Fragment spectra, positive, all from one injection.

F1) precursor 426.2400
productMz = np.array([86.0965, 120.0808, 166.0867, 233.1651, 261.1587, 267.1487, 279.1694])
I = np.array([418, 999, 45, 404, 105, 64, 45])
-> [M+H]+ of C24H31N3O4; a weak lead is Leu-Phe-Phe, CC(C)CC(N)C(=O)NC(Cc1ccccc1)C(=O)NC(Cc1ccccc1)C(=O)O or something close to it. Likely class: Polypeptides. (p = 0.53). Retention time: 3.1 min.
Chance of each structure for C24H31N3O4 [M+H]+: Phe-Leu-Phe, CC(C)CC(NC(=O)C(N)Cc1ccccc1)C(=O)NC(Cc1ccccc1)C(=O)O, p=0.25; Leu-Phe-Phe, CC(C)CC(N)C(=O)NC(Cc1ccccc1)C(=O)NC(Cc1ccccc1)C(=O)O, p=0.14; Phe-Phe-Leu, CC(C)CC(NC(=O)C(Cc1ccccc1)NC(=O)C(N)Cc1ccccc1)C(=O)O, p=0.04; Phe-Ile-Phe, CCC(C)C(NC(=O)C(N)Cc1ccccc1)C(=O)NC(Cc1ccccc1)C(=O)O, p=0.03; none of these, p=0.54
Annotated peaks: 86.0965 = C5H12N+; 120.0808 = C8H10N+; 166.0867 = C9H12NO2+; 233.1651 = C14H21N2O+; 261.1587 = C15H21N2O2+; 267.1487 = C17H19N2O+; 279.1694 = C15H23N2O3+

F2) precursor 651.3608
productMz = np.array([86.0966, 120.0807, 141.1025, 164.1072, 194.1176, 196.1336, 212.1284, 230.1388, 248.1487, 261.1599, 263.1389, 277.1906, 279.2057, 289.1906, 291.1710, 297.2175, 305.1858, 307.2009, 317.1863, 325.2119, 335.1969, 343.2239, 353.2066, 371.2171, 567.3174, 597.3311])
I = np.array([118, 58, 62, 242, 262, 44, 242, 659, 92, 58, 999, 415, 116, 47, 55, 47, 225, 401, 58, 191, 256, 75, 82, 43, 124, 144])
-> Likely formula C32H50N4O10 ([M+H]+, ion C32H51N4O10+). A better scan would help confirm this. (p = 0.77). Retention time: 3.0 min.
Annotated peaks: 86.0966 = C5H12N+; 120.0807 = C8H10N+; 141.1025 = C7H13N2O+; 164.1072 = C10H14NO+; 194.1176 = C11H16NO2+; 196.1336 = C11H18NO2+; 212.1284 = C11H18NO3+; 230.1388 = C11H20NO4+; 248.1487 = C11H22NO5+; 261.1599 = C15H21N2O2+; 263.1389 = C14H19N2O3+; 277.1906 = C16H25N2O2+; 279.2057 = C16H27N2O2+; 289.1906 = C17H25N2O2+; 291.1710 = C16H23N2O3+; 297.2175 = C16H29N2O3+; 305.1858 = C17H25N2O3+; 307.2009 = C17H27N2O3+; 317.1863 = C18H25N2O3+; 325.2119 = C17H29N2O4+; 335.1969 = C18H27N2O4+; 343.2239 = C17H31N2O5+; 353.2066 = C18H29N2O5+; 371.2171 = C18H31N2O6+; 597.3311 = C32H45N4O7+ loss of 3 H2O

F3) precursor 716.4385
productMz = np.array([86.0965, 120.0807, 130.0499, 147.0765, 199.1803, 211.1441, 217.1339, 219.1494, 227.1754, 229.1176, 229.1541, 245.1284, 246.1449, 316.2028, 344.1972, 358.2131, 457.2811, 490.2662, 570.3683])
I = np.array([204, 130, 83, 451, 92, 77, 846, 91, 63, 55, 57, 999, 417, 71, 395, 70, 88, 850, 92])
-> Likely formula C36H57N7O8 ([M+H]+, ion C36H58N7O8+). Likely class: Polypeptides. (p = 0.88). Retention time: 3.0 min.
Annotated peaks: 86.0965 = C5H12N+; 120.0807 = C8H10N+; 130.0499 = C5H8NO3+; 147.0765 = C5H11N2O3+; 199.1803 = C11H23N2O+; 211.1441 = C11H19N2O2+; 217.1339 = C13H17N2O+; 219.1494 = C13H19N2O+; 227.1754 = C12H23N2O2+; 229.1176 = C10H17N2O4+; 229.1541 = C11H21N2O3+; 245.1284 = C14H17N2O2+; 316.2028 = C18H26N3O2+; 344.1972 = C19H26N3O3+; 358.2131 = C20H28N3O3+; 490.2662 = C24H36N5O6+

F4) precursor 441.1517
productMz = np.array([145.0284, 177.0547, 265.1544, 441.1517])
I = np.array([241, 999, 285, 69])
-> Tentatively syringaresinol, COc1cc(C2OCC3C(c4cc(OC)c(O)c(OC)c4)OCC23)cc(OC)c1O (C22H26O8, [M+Na]+). Another ion of the same compound would help confirm this. (p = 0.62). Retention time: 3.3 min.
Annotated peaks: 145.0284 = C9H5O2+; 177.0547 = C10H9O3+; 441.1517 = precursor

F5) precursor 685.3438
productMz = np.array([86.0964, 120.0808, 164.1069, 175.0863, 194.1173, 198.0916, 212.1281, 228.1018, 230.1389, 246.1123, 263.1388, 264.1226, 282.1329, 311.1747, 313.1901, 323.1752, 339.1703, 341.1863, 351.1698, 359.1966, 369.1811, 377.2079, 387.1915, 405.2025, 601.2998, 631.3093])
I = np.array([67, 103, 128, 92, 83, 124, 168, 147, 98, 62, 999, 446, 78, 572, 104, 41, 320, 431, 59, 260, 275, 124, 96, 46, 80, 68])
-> Small ions: 120.0808 C8H10N+, 86.0964 C5H12N+. Retention time: 3.1 min.

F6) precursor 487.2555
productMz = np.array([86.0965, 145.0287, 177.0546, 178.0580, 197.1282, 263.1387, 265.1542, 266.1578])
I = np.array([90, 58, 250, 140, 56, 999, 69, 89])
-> Likely formula C25H34N4O6 ([M+H]+, ion C25H35N4O6+). (p = 0.79). Retention time: 3.2 min.
Annotated peaks: 86.0965 = C5H12N+; 145.0287 = C9H5O2+; 177.0546 = C10H9O3+; 197.1282 = C10H17N2O2+; 263.1387 = C14H19N2O3+; 265.1542 = C14H21N2O3+

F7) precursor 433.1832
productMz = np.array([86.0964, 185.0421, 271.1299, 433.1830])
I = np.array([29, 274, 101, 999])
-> Losses from the precursor: C6H10O5 to 271.1299. Small ions: 86.0964 C5H12N+. Retention time: 3.3 min.

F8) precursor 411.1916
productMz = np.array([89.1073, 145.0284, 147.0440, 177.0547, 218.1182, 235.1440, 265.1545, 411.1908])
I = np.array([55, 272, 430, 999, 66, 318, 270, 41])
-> Likely COc1cc(C=CC(=O)NCCCCNC(=O)C=Cc2ccc(O)cc2)ccc1O (C23H26N2O5, [M+H]+). Likely class: Cinnamic acids and derivatives. (p = 0.73). Retention time: 3.1 min.
Chance of each structure for C23H26N2O5 [M+H]+: COc1cc(C=CC(=O)NCCCCNC(=O)C=Cc2ccc(O)cc2)ccc1O, p=0.73; Coumaroyl feruloylputrescine, COc1cc(C=CC(=O)N(CCCCN)C(=O)C=Cc2ccc(O)cc2)ccc1O, p=0.04; none of these, p=0.23
Annotated peaks: 89.1073 = C4H13N2+; 145.0284 = C9H5O2+; 147.0440 = C9H7O2+ coumaroyl acylium; 177.0547 = C10H9O3+ feruloyl acylium; 218.1182 = C13H16NO2+; 235.1440 = C13H19N2O2+; 265.1545 = C14H21N2O3+; 411.1908 = precursor

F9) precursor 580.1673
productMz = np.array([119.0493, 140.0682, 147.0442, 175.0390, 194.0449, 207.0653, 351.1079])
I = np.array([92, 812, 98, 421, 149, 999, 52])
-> Likely formula C26H29NO14 ([M+H]+, ion C26H30NO14+). Likely class: Cinnamic acids and derivatives. (p = 0.74). Retention time: 3.2 min.
Annotated peaks: 119.0493 = C8H7O+; 147.0442 = C9H7O2+; 175.0390 = C10H7O3+; 194.0449 = C9H8NO4+; 207.0653 = C11H11O4+; 351.1079 = C17H19O8+

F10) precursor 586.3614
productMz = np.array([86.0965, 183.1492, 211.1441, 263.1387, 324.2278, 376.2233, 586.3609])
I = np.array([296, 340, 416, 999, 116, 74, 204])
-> [M+H]+ of C31H47N5O6; a weak lead is CC(C)CC(N)C(=O)N1CCCC1C(=O)NC(CC(C)C)C(=O)N1CCCC1C(=O)NC(Cc1ccccc1)C(=O)O or something close to it. (p = 0.52). Retention time: 3.2 min.
Chance of each structure for C31H47N5O6 [M+H]+: CC(C)CC(N)C(=O)N1CCCC1C(=O)NC(CC(C)C)C(=O)N1CCCC1C(=O)NC(Cc1ccccc1)C(=O)O, p=0.34; none of these, p=0.66
Annotated peaks: 86.0965 = C5H12N+; 183.1492 = C10H19N2O+; 211.1441 = C11H19N2O2+; 263.1387 = C14H19N2O3+; 324.2278 = C17H30N3O3+; 376.2233 = C20H30N3O4+; 586.3609 = precursor

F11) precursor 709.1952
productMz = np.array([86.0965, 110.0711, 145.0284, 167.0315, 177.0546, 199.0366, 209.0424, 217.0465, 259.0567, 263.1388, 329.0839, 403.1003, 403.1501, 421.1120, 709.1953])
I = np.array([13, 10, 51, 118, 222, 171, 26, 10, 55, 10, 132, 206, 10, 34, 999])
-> [M+Na]+ of C30H38O18; a weak lead is COc1cc(C=CC(=O)OCC2OC(COC(C)=O)(OC3OC(COC(C)=O)C(OC(C)=O)C(O)C3OC(C)=O)C(O)C2O)ccc1O or something close to it. (p = 0.52). Retention time: 3.2 min.
Chance of each structure for C30H38O18 [M+Na]+: COc1cc(C=CC(=O)OC2C(O)C(CO)OC2(COC(C)=O)OC2OC(COC(C)=O)C(O)C(OC(C)=O)C2OC(C)=O)ccc1O, p=0.19; COc1cc(C=CC(=O)OCC2OC(COC(C)=O)(OC3OC(COC(C)=O)C(OC(C)=O)C(O)C3OC(C)=O)C(O)C2O)ccc1O, p=0.17; none of these, p=0.64
Annotated peaks: 145.0284 = C9H5O2+; 167.0315 = C6H8NaO4+; 177.0546 = C10H9O3+; 199.0366 = C10H8NaO3+; 209.0424 = C8H10NaO5+; 217.0465 = C10H10NaO4+; 259.0567 = C12H12NaO5+; 329.0839 = C12H18NaO9+; 403.1501 = C23H24NaO5+; 709.1953 = precursor

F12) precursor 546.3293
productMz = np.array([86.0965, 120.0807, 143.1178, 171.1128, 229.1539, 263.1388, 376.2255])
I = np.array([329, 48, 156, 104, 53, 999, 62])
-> Likely formula C28H43N5O6 ([M+H]+, ion C28H44N5O6+). (p = 0.86). Retention time: 3.2 min.
Annotated peaks: 86.0965 = C5H12N+; 120.0807 = C8H10N+; 143.1178 = C7H15N2O+; 171.1128 = C8H15N2O2+; 229.1539 = C11H21N2O3+; 263.1388 = C14H19N2O3+; 376.2255 = C25H30NO2+

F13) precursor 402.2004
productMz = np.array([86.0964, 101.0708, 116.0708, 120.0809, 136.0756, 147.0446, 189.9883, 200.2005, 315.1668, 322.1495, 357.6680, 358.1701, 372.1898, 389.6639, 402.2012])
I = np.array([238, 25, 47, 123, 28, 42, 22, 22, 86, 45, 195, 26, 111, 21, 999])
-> Tentative composition C19H29N3NaO5+. (p = 0.66). Retention time: 2.9 min.
Annotated peaks: 86.0964 = C5H12N+; 101.0708 = C4H9N2O+; 116.0708 = C5H10NO2+; 120.0809 = C8H10N+; 136.0756 = C8H10NO+; 147.0446 = C9H7O2+; 200.2005 = C12H26NO+; 315.1668 = C16H24N2NaO3+ loss of C3H5NO2; 322.1495 = C14H23N2NaO5+•; 372.1898 = C18H27N3NaO4+ loss of CH2O; 402.2012 = precursor

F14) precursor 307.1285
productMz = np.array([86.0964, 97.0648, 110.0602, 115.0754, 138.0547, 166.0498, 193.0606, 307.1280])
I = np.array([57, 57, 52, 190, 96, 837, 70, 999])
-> Tentative composition C15H19N2O5+. Another ion of the same compound would help confirm this. (p = 0.69). Retention time: 3.3 min.
Annotated peaks: 86.0964 = C5H12N+; 97.0648 = C6H9O+; 110.0602 = C6H8NO+; 115.0754 = C6H11O2+; 138.0547 = C7H8NO2+; 166.0498 = C8H8NO3+; 193.0606 = C9H9N2O3+; 307.1280 = precursor

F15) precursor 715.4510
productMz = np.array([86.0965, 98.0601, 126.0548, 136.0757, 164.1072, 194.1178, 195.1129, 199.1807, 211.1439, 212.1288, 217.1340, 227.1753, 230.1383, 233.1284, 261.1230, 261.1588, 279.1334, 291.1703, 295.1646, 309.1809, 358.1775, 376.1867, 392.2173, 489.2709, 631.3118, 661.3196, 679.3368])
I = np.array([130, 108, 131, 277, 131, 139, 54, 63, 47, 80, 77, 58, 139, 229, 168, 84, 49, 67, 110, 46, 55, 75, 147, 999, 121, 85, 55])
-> Small ions: 164.1072 C10H14NO+, 86.0965 C5H12N+. Retention time: 3.1 min.

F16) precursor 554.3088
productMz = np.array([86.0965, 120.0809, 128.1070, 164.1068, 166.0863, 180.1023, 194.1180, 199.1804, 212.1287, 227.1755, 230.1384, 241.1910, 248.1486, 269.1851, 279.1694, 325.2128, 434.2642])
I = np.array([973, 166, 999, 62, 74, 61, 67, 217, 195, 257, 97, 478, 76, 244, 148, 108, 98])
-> Tentative composition C27H44N3O9+. A better scan would help confirm this. (p = 0.65). Retention time: 3.3 min.
Annotated peaks: 86.0965 = C5H12N+; 120.0809 = C8H10N+; 128.1070 = C7H14NO+; 164.1068 = C10H14NO+; 166.0863 = C9H12NO2+; 180.1023 = C10H14NO2+; 194.1180 = C11H16NO2+; 199.1804 = C11H23N2O+; 212.1287 = C11H18NO3+; 227.1755 = C12H23N2O2+; 230.1384 = C11H20NO4+; 241.1910 = C13H25N2O2+; 248.1486 = C11H22NO5+; 269.1851 = C14H25N2O3+; 279.1694 = C15H23N2O3+; 325.2128 = C17H29N2O4+; 434.2642 = C23H36N3O5+

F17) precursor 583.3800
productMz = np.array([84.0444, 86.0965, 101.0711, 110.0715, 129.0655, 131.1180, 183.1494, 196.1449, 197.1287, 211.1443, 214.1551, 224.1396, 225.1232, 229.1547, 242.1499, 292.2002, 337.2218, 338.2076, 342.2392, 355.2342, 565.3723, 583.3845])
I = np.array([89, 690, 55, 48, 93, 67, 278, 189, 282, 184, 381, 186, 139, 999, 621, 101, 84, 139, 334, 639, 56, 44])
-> Likely formula C28H50N6O7 ([M+H]+, ion C28H51N6O7+). (p = 0.89). Retention time: 3.0 min.
Annotated peaks: 84.0444 = C4H6NO+; 86.0965 = C5H12N+; 101.0711 = C4H9N2O+; 110.0715 = C5H8N3+; 129.0655 = C5H9N2O2+; 131.1180 = C6H15N2O+; 183.1494 = C10H19N2O+; 196.1449 = C10H18N3O+; 197.1287 = C10H17N2O2+; 211.1443 = C11H19N2O2+; 214.1551 = C10H20N3O2+; 224.1396 = C11H18N3O2+; 225.1232 = C11H17N2O3+; 229.1547 = C11H21N2O3+; 242.1499 = C11H20N3O3+; 338.2076 = C17H28N3O4+; 342.2392 = C17H32N3O4+; 355.2342 = C17H31N4O4+; 565.3723 = C28H49N6O6+ loss of H2O; 583.3845 = precursor

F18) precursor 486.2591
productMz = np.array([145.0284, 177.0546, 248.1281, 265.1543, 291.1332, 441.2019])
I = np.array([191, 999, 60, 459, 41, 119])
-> Tentative composition C24H37N3NaO6+. Another ion of the same compound would help confirm this. (p = 0.52). Retention time: 3.1 min.
Annotated peaks: 145.0284 = C9H5O2+; 177.0546 = C10H9O3+; 248.1281 = C14H18NO3+; 265.1543 = C14H21N2O3+; 441.2019 = C22H30N2NaO6+ loss of C2H7N

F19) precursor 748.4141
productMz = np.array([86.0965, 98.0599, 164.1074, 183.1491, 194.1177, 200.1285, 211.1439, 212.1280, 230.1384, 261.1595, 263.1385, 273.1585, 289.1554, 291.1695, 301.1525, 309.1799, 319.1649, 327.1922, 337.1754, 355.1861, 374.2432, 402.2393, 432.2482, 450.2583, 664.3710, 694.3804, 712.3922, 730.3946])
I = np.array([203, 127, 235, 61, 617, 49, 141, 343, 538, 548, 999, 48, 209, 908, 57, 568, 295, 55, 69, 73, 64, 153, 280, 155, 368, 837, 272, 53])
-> Losses from the precursor: 2 H2O to 712.3922, 3 H2O to 694.3804. Small ions: 164.1074 C10H14NO+, 86.0965 C5H12N+. Possible markers: 86.0965 (leucine or isoleucine immonium). Retention time: 3.1 min.

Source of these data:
Organism: Zea mays
Acquired on: Q-Exactive
Preparation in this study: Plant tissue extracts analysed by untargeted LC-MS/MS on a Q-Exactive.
Time: time point T1
Treatment: uninoculated control
Material: seed
Data set: Corn Time Laps II
Tags: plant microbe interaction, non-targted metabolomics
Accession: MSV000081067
